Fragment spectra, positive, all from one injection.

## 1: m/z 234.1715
m/z 57.0706 (I=310) = C4H9+
m/z 68.0501 (I=58) = C4H6N+
m/z 88.0216 (I=46)
m/z 95.0609 (I=187) = C5H7N2+
m/z 96.0555 (I=48) = C4H6N3+
m/z 120.0560 (I=67) = C6H6N3+
m/z 137.0824 (I=745) = C6H9N4+
m/z 161.0822 (I=1000) = C8H9N4+
m/z 178.1089 (I=416) = C8H12N5+
m/z 179.0929 (I=97)
m/z 211.0268 (I=123)
m/z 227.0225 (I=302)
m/z 229.0015 (I=57)
m/z 234.1689 (I=229)
C12H20N5+; most likely C12H19N5 as [M+H]+. No structure assigned. (p = 0.75). RT = 4 s

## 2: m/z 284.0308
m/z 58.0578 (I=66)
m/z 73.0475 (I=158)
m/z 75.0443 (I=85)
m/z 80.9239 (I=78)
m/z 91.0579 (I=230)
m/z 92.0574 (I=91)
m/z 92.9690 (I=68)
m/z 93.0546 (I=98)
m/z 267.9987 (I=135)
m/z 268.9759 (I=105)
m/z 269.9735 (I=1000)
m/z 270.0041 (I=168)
Reads as inorganic or metal-containing ion. A better scan would help confirm this. (p = 0.58). RT = 4 s

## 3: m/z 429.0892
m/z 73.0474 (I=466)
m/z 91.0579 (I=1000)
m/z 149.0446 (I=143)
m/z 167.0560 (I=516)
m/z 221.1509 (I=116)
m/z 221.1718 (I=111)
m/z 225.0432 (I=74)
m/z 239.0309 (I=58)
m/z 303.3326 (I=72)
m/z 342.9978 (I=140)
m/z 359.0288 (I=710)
Reads as siloxane background ion. (p = 0.95). RT = 5 s

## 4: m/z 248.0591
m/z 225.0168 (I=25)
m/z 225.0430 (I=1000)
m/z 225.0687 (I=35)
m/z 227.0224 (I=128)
Reads as siloxane background ion. (p = 0.95). RT = 5 s

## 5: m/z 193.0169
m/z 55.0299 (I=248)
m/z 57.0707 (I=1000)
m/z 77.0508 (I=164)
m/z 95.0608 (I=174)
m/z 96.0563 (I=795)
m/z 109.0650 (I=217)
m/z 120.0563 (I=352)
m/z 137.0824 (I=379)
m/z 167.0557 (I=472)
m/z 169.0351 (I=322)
No annotation. RT = 5 s

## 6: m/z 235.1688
m/z 57.0706 (I=505) = C4H9+
m/z 95.0865 (I=53) = C7H11+
m/z 125.1557 (I=45)
m/z 162.0858 (I=149)
m/z 179.1067 (I=360) = C11H15O2+
m/z 212.0289 (I=51)
m/z 235.1693 (I=1000) = C15H23O2+ precursor
Tentatively 3,5-Ditert-butyl-4-hydroxybenzaldehyde, CC(C)(C)c1cc(C=O)cc(C(C)(C)C)c1O or a related isomer (C15H22O2, [M+H]+). (p = 0.57). RT = 10 s.
Structure candidates for C15H22O2 [M+H]+, most likely first: 0.43 3,5-Ditert-butyl-4-hydroxybenzaldehyde, CC(C)(C)c1cc(C=O)cc(C(C)(C)C)c1O | 0.06 3,5-Di-tert-butylsalicylaldehyde, CC(C)(C)c1cc(C=O)c(O)c(C(C)(C)C)c1 | 0.51 none of these

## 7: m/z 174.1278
m/z 88.0221 (I=217)
m/z 99.9603 (I=24)
m/z 106.0653 (I=33) = C7H8N+
m/z 118.0653 (I=51) = C8H8N+
m/z 119.9473 (I=21)
m/z 122.1406 (I=21)
m/z 130.0664 (I=22)
m/z 132.0809 (I=229) = C9H10N+
m/z 145.0890 (I=43) = C10H11N+•
m/z 146.0957 (I=25)
m/z 158.0965 (I=56) = C11H12N+
m/z 159.1042 (I=93) = C11H13N+•
m/z 167.0562 (I=49)
m/z 174.1278 (I=1000) = C12H16N+ precursor
Tentatively 2,2,4-Trimethyl-1,2-dihydroquinoline, CC1=CC(C)(C)Nc2ccccc21 (C12H15N, [M+H]+). (p = 0.66). RT = 11 s.
Structure candidates for C12H15N [M+H]+, most likely first: 0.66 2,2,4-Trimethyl-1,2-dihydroquinoline, CC1=CC(C)(C)Nc2ccccc21 | 0.34 none of these

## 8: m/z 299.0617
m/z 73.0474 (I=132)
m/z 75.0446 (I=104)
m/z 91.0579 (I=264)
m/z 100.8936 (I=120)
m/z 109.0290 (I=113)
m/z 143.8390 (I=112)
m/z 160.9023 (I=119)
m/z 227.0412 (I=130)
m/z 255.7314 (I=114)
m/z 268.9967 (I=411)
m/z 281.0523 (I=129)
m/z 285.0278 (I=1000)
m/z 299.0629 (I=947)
Losses from the precursor: H2O to 281.0523. Low-mass fragments fit 75.0446 C3H7O2+. RT = 13 s

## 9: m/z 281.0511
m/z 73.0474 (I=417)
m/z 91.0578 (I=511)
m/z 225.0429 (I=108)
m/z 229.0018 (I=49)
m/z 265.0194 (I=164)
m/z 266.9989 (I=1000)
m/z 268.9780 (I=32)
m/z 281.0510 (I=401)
Reads as siloxane background ion. (p = 0.95). RT = 13 s

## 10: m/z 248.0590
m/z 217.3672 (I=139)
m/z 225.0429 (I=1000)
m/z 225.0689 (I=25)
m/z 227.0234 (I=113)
Reads as siloxane background ion. (p = 0.95). RT = 16 s

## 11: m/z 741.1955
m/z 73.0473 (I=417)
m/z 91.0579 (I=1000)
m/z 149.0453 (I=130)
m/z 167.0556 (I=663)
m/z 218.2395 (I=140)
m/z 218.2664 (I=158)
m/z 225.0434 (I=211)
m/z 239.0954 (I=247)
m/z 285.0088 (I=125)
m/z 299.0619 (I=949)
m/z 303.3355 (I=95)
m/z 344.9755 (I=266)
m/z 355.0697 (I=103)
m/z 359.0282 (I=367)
Reads as siloxane background ion. (p = 0.95). RT = 19 s

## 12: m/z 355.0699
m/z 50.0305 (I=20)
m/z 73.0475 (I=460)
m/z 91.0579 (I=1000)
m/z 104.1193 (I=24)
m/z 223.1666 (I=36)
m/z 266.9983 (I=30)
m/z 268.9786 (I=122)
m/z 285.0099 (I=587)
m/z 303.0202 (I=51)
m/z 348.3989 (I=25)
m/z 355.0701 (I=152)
Reads as siloxane background ion. (p = 0.95). RT = 19 s

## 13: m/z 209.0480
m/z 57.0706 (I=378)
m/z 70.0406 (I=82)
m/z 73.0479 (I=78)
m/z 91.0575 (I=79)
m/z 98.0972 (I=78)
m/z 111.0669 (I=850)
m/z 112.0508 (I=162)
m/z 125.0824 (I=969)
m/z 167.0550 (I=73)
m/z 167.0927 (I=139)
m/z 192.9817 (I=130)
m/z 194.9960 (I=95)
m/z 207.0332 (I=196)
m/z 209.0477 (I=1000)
Reads as siloxane background ion. A better scan would help confirm this. (p = 0.93). RT = 23 s

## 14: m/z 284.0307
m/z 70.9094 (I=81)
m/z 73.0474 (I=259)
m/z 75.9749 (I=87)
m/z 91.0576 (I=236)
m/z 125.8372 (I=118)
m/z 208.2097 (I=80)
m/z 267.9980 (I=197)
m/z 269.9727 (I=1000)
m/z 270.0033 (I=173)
Reads as inorganic or metal-containing ion. A better scan would help confirm this. (p = 0.71). RT = 26 s

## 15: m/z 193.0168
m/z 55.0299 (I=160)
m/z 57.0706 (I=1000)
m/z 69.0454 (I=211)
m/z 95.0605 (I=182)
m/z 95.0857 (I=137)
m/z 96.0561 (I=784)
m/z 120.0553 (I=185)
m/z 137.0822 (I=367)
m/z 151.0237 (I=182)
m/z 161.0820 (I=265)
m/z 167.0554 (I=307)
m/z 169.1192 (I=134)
Reads as siloxane background ion. A better scan would help confirm this. (p = 0.93). RT = 27 s

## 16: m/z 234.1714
m/z 57.0706 (I=333) = C4H9+
m/z 68.0500 (I=51) = C4H6N+
m/z 95.0609 (I=175) = C5H7N2+
m/z 96.0560 (I=70) = C4H6N3+
m/z 120.0557 (I=72) = C6H6N3+
m/z 137.0824 (I=767) = C6H9N4+
m/z 161.0822 (I=1000) = C8H9N4+
m/z 178.1085 (I=361) = C8H12N5+
m/z 179.0927 (I=71)
m/z 193.1430 (I=45)
m/z 211.0273 (I=123)
m/z 219.1374 (I=50)
m/z 227.0223 (I=179)
m/z 234.1694 (I=185) = C12H20N5+ precursor
C12H20N5+; most likely C12H19N5 as [M+H]+. No structure assigned. (p = 0.75). RT = 31 s

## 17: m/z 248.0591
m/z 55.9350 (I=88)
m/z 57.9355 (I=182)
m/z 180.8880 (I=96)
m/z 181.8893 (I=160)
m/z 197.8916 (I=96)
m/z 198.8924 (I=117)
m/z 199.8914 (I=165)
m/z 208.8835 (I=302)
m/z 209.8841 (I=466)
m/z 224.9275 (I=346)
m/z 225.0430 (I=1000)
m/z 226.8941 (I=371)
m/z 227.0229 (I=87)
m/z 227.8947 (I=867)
Unassigned. RT = 31 s

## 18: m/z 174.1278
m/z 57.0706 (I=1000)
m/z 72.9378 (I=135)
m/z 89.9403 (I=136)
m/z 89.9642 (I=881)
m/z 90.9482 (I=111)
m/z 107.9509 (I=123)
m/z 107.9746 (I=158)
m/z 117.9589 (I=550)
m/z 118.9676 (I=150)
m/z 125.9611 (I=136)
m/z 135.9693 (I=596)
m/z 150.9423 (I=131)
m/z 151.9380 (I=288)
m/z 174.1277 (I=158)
Best ion formula, uncertain: C12H16N+. Much of the strong signal is not assigned to this ion. RT = 32 s

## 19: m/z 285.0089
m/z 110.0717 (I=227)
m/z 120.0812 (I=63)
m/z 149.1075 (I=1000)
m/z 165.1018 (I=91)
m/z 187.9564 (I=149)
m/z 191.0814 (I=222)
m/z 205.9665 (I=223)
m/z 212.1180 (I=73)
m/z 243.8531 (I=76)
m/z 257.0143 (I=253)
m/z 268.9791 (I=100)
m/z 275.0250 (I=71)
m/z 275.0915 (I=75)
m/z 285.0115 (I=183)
Reads as inorganic or metal-containing ion. A better scan would help confirm this. (p = 0.62). RT = 33 s

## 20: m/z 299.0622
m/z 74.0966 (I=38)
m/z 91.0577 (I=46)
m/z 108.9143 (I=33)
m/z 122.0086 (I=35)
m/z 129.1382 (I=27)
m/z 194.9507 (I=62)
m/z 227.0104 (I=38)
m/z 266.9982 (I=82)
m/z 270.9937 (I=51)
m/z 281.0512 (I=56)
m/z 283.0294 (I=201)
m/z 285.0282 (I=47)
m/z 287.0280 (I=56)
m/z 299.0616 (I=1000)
Losses from the precursor: H2O to 281.0512. Low-mass fragments fit 74.0966 C4H12N+. RT = 33 s

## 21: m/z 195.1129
m/z 70.0658 (I=669) = C4H8N+
m/z 98.0605 (I=226) = C5H8NO+
m/z 139.1231 (I=26)
m/z 195.1129 (I=1000) = C10H15N2O2+ precursor
Likely O=C1C2CCCN2C(=O)C2CCCN12 or a close isomer (C10H14N2O2, [M+H]+). (p = 0.75). RT = 34 s.
Structure candidates for C10H14N2O2 [M+H]+, most likely first: 0.75 O=C1C2CCCN2C(=O)C2CCCN12 | 0.25 none of these

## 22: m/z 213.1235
m/z 55.0550 (I=47) = C4H7+
m/z 72.0814 (I=1000) = C4H10N+
m/z 84.0814 (I=22)
m/z 86.0606 (I=103) = C4H8NO+
m/z 100.0761 (I=88) = C5H10NO+
m/z 114.0552 (I=146) = C5H8NO2+
m/z 140.1071 (I=115) = C8H14NO+
m/z 167.1181 (I=60) = C9H15N2O+
m/z 213.1234 (I=397) = C10H17N2O3+ precursor
C10H17N2O3+; most likely C10H16N2O3 as [M+H]+. No structure assigned. Likely class: Carboxylic acids and derivatives. (p = 0.76). RT = 34 s.
Structure candidates for C10H16N2O3 [M+H]+, most likely first: 0.18 CC(C)C1NC(=O)C2C(O)CCN2C1=O | 0.11 staphyloamide B, CC(C)C1NC(=O)C2(O)CCCN2C1=O | 0.10 CC(C)C1NC(=O)C2CC(O)CN2C1=O | 0.61 none of these

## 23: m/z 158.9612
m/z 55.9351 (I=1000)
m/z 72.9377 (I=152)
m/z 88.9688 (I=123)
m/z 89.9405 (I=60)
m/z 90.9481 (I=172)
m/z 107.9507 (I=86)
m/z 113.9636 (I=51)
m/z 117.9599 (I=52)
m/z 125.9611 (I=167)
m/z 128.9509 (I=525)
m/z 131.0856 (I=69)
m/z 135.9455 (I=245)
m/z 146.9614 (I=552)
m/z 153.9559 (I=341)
Reads as inorganic or metal-containing ion. (p = 0.80). RT = 36 s

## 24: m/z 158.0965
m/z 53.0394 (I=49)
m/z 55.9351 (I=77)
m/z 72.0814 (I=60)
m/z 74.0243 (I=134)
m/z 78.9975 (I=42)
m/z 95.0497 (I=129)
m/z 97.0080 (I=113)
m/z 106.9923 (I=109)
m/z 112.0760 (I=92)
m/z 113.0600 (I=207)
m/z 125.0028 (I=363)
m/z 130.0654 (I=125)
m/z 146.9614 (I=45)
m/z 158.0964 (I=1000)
Losses from the precursor: C2H4 to 130.0654. Low-mass fragments fit 130.0654 C9H8N+. Commonly read as 130.0654 (indole methylene), though other structures fit. RT = 39 s

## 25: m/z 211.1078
m/z 69.0706 (I=62) = C5H9+
m/z 70.0658 (I=1000) = C4H8N+
m/z 85.0402 (I=264) = C3H5N2O+
m/z 96.0813 (I=91) = C6H10N+
m/z 98.0605 (I=196) = C5H8NO+
m/z 113.0349 (I=60) = C4H5N2O2+
m/z 113.1077 (I=267) = C6H13N2+
m/z 114.0553 (I=76) = C5H8NO2+
m/z 137.1075 (I=61) = C8H13N2+
m/z 141.1023 (I=739) = C7H13N2O+
m/z 165.1023 (I=651) = C9H13N2O+
m/z 169.0973 (I=101) = C8H13N2O2+
m/z 193.0973 (I=131) = C10H13N2O2+
m/z 211.1078 (I=525) = C10H15N2O3+ precursor
Tentatively Pelopurin A, O=C1C2CCCN2C(=O)C2(O)CCCN12 or a related isomer (C10H14N2O3, [M+H]+). Likely class: Carboxylic acids and derivatives. (p = 0.50). RT = 39 s.
Structure candidates for C10H14N2O3 [M+H]+, most likely first: 0.30 Pelopurin A, O=C1C2CCCN2C(=O)C2(O)CCCN12 | 0.03 CC1=C(C)C(=O)N2CCCC2N(O)C1=O | 0.03 C=CCC1C(=O)N2CCCC2C(=O)N1O | 0.64 none of these

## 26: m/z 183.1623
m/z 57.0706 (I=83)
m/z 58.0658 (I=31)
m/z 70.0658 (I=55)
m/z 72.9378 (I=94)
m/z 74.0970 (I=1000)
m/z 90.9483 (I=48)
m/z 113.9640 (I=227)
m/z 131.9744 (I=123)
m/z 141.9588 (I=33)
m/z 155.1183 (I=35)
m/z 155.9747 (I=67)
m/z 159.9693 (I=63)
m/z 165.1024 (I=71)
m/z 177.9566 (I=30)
Low-mass fragments fit 74.0970 C4H12N+. RT = 43 s

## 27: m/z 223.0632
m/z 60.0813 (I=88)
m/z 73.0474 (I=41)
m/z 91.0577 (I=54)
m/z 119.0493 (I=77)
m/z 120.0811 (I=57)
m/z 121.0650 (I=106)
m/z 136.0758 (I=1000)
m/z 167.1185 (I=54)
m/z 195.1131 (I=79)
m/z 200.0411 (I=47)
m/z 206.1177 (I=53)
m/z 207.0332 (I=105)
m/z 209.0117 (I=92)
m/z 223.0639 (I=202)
Low-mass fragments fit 136.0758 C8H10NO+, 121.0650 C8H9O+, 120.0811 C8H10N+. Commonly read as 136.0758 (tyrosine immonium), though other structures fit. RT = 43 s

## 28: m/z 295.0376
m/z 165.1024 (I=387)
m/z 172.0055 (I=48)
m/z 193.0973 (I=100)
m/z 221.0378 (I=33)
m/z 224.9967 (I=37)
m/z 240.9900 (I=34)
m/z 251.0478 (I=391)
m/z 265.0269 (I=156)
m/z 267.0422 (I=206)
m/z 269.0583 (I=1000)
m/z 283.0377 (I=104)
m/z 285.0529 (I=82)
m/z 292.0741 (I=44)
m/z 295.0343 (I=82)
Losses from the precursor: CO to 267.0422, CH2O to 265.0269, CO2 to 251.0478. RT = 47 s

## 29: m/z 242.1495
m/z 69.0705 (I=104) = C5H9+
m/z 72.0815 (I=65) = C4H10N+
m/z 84.0450 (I=527) = C4H6NO+
m/z 86.0970 (I=963) = C5H12N+
m/z 129.0660 (I=475) = C5H9N2O2+
m/z 129.1024 (I=24)
m/z 140.1436 (I=88) = C9H18N+
m/z 141.0659 (I=23)
m/z 169.1342 (I=65) = C9H17N2O+
m/z 197.1286 (I=1000) = C10H17N2O2+
m/z 217.8599 (I=49)
m/z 217.8863 (I=40)
m/z 224.0826 (I=107)
m/z 225.1235 (I=404) = C11H17N2O3+
Tentatively CC(C)CC1NC(=O)C(CCC(N)=O)NC1=O or a related isomer (C11H19N3O3, [M+H]+). (p = 0.63). RT = 48 s.
Structure candidates for C11H19N3O3 [M+H]+, most likely first: 0.63 CC(C)CC1NC(=O)C(CCC(N)=O)NC1=O | 0.03 3-(5-butan-2-yl-3,6-dioxopiperazin-2-yl)propanamide, CCC(C)C1NC(=O)C(CCC(N)=O)NC1=O (in silico) | 0.34 none of these

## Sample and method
Source: Bacillus subtilis
Sample: treatment: sulfamethoxazole
Dataset: ChemProp2-Xenobiotic Metabolism
Keywords: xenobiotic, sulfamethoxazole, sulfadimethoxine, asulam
